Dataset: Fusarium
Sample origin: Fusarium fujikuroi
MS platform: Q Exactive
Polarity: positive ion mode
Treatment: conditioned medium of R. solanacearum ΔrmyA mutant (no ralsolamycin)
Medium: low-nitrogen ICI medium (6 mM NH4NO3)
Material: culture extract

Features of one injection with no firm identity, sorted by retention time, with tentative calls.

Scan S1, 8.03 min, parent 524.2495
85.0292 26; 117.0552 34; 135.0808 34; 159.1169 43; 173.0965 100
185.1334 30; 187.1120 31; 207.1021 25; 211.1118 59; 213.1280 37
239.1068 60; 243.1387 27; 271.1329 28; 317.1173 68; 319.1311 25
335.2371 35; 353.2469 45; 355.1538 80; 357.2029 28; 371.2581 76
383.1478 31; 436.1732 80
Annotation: Small ions: 159.1169 C12H15+, 135.0808 C9H11O+, 117.0552 C5H9O3+, 85.0292 C4H5O2+.

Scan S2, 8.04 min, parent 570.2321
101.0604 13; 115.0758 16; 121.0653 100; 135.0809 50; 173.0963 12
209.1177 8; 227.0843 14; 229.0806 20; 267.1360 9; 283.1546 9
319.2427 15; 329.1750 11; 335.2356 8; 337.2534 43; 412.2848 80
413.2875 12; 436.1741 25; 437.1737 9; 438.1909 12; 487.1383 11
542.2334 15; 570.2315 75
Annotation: Losses from the precursor: C5H8O4 to 438.1909. Small ions: 135.0809 C9H11O+, 121.0653 C8H9O+, 115.0758 C6H11O2+, 101.0604 C5H9O2+.

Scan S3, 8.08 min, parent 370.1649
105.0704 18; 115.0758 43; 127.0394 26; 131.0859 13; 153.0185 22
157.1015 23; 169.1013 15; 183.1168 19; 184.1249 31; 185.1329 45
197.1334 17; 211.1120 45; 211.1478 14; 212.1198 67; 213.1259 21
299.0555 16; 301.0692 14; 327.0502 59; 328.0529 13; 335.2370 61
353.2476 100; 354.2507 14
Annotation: Small ions: 169.1013 C13H13+, 157.1015 C12H13+, 127.0394 C6H7O3+, 115.0758 C6H11O2+, 105.0704 C8H9+.
